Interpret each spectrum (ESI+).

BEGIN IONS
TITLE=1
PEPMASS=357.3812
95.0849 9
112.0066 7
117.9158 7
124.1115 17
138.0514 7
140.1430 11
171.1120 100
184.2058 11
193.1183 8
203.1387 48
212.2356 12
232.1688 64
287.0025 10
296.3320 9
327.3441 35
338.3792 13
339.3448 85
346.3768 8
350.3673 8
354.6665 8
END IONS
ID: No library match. No confident formula. Small ions: 140.1430 C9H18N+, 124.1115 C8H14N+, 95.0849 C7H11+. Elutes at 39.9 min.

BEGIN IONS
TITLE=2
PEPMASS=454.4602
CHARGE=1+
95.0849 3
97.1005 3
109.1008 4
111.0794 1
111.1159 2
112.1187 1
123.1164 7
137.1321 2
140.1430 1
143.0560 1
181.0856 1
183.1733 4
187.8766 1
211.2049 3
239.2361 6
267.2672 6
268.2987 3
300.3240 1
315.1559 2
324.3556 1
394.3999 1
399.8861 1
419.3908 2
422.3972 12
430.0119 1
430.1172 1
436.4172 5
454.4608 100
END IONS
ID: Tentative composition C29H60NO2+. A better scan would help confirm this. Estimated probability 0.85. Elutes at 38.9 min.
Assigned peaks: m/z 454.4608 C29H60NO2+ precursor; m/z 300.3240 C19H42NO+; m/z 268.2987 C18H38N+; m/z 267.2672 C18H35O+; m/z 239.2361 C16H31O+; m/z 211.2049 C14H27O+; m/z 183.1733 C12H23O+; m/z 140.1430 C9H18N+; m/z 137.1321 C10H17+; m/z 123.1164 C9H15+; m/z 111.1159 C8H15+; m/z 111.0794 C7H11O+; m/z 109.1008 C8H13+; m/z 97.1005 C7H13+; m/z 95.0849 C7H11+

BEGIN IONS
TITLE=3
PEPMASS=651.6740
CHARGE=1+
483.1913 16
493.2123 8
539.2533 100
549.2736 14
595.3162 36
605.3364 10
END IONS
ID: The ion is C42H87N2O2+. A better scan would help confirm this. Much of the strong signal is not assigned to this ion. Elutes at 39.8 min.

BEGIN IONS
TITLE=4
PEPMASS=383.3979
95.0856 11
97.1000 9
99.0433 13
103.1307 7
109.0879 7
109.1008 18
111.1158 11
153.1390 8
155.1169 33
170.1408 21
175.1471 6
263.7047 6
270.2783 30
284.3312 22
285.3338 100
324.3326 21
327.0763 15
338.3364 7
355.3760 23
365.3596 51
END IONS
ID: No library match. No confident formula. Small ions: 109.1008 C8H13+, 95.0856 C7H11+. Elutes at 38.8 min.

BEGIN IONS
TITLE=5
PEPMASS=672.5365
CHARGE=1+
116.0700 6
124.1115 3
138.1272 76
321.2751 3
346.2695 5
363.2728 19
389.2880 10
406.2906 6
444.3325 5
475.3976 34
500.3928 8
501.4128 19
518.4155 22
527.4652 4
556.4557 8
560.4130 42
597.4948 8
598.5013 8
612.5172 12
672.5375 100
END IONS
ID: Tentative composition C38H74NO8+. A better scan would help confirm this. Estimated probability 0.74. Elutes at 39.1 min.
Assigned peaks: m/z 672.5375 C38H74NO8+ precursor; m/z 612.5172 C36H70NO6+ (C2H4O2 lost); m/z 598.5013 C35H68NO6+ (C3H6O2 lost); m/z 560.4130 C30H58NO8+; m/z 556.4557 C32H62NO6+; m/z 527.4652 C32H63O5+; m/z 501.4128 C29H57O6+; m/z 500.3928 C28H54NO6+; m/z 475.3976 C27H55O6+; m/z 389.2880 C21H41O6+; m/z 363.2728 C19H39O6+; m/z 138.1272 C9H16N+; m/z 124.1115 C8H14N+; m/z 116.0700 C5H10NO2+

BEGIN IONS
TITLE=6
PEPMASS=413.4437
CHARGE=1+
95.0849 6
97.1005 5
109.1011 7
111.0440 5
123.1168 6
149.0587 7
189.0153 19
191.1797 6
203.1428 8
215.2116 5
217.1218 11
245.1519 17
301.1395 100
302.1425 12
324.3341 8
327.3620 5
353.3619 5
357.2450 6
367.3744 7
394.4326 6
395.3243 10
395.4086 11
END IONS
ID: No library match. No confident formula. Small ions: 123.1168 C9H15+, 109.1011 C8H13+, 97.1005 C7H13+, 95.0849 C7H11+. Elutes at 39.0 min.

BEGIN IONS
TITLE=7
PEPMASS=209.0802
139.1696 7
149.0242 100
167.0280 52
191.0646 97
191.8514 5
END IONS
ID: Likely formula C11H12O4 ([M+H]+, ion C11H13O4+). Much of the strong signal is not assigned to this ion. Elutes at 40.0 min.

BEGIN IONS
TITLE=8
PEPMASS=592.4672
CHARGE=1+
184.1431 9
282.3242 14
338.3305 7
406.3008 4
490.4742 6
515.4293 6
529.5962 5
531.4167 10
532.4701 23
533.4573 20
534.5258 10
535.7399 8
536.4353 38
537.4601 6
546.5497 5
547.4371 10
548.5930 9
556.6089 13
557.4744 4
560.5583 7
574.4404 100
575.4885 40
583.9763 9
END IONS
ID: The ion is C32H67NO6P+. A better scan would help confirm this. Elutes at 38.7 min.

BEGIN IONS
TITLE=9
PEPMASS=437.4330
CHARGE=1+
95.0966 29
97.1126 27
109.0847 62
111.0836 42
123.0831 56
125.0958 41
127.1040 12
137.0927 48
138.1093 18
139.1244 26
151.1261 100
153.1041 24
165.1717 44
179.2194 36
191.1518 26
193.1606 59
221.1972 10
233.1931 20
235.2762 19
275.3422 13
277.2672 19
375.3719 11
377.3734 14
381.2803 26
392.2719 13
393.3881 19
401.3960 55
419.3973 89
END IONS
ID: The ion is C29H57O2+. A better scan would help confirm this. Much of the strong signal is not assigned to this ion. Elutes at 39.5 min.

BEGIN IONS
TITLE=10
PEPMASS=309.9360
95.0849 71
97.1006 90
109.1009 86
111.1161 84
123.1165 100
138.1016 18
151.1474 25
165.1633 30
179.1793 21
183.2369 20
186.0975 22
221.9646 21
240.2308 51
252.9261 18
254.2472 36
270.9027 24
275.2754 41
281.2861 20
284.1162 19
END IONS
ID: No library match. No confident formula. Small ions: 109.1009 C8H13+, 97.1006 C7H13+, 95.0849 C7H11+. Elutes at 40.1 min.

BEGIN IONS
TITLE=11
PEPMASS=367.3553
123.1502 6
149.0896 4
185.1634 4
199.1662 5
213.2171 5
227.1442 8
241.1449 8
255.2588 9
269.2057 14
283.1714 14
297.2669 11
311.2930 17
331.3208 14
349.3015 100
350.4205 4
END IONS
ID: Tentative composition C24H47O2+. Much of the strong signal is not assigned to this ion. Elutes at 39.1 min.

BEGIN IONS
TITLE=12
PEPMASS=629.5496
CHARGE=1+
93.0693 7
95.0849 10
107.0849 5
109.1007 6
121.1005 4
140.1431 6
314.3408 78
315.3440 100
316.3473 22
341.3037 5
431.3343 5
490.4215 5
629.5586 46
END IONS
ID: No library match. No confident formula. Small ions: 140.1431 C9H18N+, 109.1007 C8H13+, 95.0849 C7H11+, 93.0693 C7H9+. Elutes at 39.7 min.

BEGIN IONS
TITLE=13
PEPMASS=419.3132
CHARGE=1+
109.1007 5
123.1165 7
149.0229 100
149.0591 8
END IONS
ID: Tentatively Diisononyl phthalate, CC(C)CCCCCCOC(=O)c1ccccc1C(=O)OCCCCCCC(C)C or a related isomer (C26H42O4, [M+H]+). Likely class: Benzene and substituted derivatives. Estimated probability 0.59. Elutes at 39.5 min.
Assigned peaks: m/z 149.0591 C9H9O2+; m/z 149.0229 C8H5O3+; m/z 123.1165 C9H15+; m/z 109.1007 C8H13+
Ranked candidates for C26H42O4 [M+H]+: 59% Diisononyl phthalate, CC(C)CCCCCCOC(=O)c1ccccc1C(=O)OCCCCCCC(C)C; 3% Octyl decyl phthalate, CCCCCCCCCCOC(=O)c1ccccc1C(=O)OCCCCCCCC; 3% Dinonyl phthalate, CCCCCCCCCOC(=O)c1ccccc1C(=O)OCCCCCCCCC; 35% not listed

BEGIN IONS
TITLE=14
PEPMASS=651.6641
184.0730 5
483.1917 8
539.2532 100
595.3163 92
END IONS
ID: Tentative composition C42H85N2O2+. The selected precursor is its M+2 isotope peak. Elutes at 38.6 min.

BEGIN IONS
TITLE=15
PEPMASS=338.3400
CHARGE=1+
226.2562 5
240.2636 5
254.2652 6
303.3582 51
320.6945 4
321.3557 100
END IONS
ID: The ion is C22H44NO+. A better scan would help confirm this. Much of the strong signal is not assigned to this ion. Elutes at 39.4 min.

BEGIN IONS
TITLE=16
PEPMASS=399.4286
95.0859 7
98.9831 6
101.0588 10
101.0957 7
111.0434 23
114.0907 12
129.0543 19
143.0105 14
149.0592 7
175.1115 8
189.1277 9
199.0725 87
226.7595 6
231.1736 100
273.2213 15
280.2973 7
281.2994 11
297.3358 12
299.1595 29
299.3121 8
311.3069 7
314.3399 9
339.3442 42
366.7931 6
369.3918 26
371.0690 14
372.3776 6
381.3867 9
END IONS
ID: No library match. No confident formula. Small ions: 129.0543 C6H9O3+, 114.0907 C6H12NO+, 111.0434 C6H7O2+, 101.0957 C6H13O+. Elutes at 39.9 min.

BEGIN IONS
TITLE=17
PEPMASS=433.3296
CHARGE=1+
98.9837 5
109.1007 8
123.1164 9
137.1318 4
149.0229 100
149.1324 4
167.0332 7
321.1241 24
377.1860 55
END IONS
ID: Likely formula C27H44O4 ([M+H]+, ion C27H45O4+). Estimated probability 0.81. Elutes at 38.8 min.
Assigned peaks: m/z 167.0332 C8H7O4+; m/z 149.1324 C11H17+; m/z 149.0229 C8H5O3+; m/z 137.1318 C10H17+; m/z 123.1164 C9H15+; m/z 109.1007 C8H13+

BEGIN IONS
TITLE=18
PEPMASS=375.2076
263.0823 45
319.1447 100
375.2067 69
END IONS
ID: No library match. Formula candidates: C23H32ClO2+, score 0.09. Mass differences fit C4H8 to 319.1447. Elutes at 39.3 min.

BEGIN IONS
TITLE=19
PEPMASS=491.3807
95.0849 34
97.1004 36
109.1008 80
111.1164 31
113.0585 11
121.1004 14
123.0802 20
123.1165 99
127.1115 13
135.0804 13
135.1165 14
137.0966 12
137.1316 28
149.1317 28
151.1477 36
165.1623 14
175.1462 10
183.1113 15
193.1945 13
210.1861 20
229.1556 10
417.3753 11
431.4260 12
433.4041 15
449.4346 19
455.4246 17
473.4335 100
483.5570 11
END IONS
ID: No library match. No confident formula. Small ions: 151.1477 C11H19+, 149.1317 C11H17+, 137.1316 C10H17+, 135.1165 C10H15+, 135.0804 C9H11O+, 127.1115 C8H15O+, 123.1165 C9H15+, 123.0802 C8H11O+, 121.1004 C9H13+, 111.1164 C8H15+, 109.1008 C8H13+, 97.1004 C7H13+, 95.0849 C7H11+. Elutes at 39.2 min.

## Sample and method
Sample origin: Homo sapiens
Instrument: LTQ Orbitrap Velos
Study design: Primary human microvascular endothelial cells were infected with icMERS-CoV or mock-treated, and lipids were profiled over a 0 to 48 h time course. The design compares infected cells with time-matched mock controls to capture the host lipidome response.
Treatment: icMERS-CoV infection
Time: 24 h
Extract: MPLEx chloroform phase (lipids)
Material: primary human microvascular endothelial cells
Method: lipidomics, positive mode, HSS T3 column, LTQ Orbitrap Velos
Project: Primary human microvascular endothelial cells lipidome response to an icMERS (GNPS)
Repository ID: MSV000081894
